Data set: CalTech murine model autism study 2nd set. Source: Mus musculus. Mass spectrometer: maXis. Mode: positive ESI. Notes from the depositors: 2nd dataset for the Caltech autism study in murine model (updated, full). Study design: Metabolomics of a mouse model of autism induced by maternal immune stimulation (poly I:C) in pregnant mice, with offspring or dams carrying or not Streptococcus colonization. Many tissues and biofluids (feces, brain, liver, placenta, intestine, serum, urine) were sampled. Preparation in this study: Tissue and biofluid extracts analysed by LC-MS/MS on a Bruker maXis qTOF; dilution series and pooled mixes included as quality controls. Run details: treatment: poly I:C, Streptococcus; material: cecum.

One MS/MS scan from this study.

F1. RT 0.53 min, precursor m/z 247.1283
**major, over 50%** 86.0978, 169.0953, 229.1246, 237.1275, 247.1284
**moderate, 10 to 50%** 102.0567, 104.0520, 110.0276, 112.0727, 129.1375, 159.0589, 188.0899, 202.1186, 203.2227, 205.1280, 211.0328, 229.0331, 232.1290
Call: Low-mass fragments fit 86.0978 C5H12N+. Possible markers: 86.0978 (leucine or isoleucine immonium).
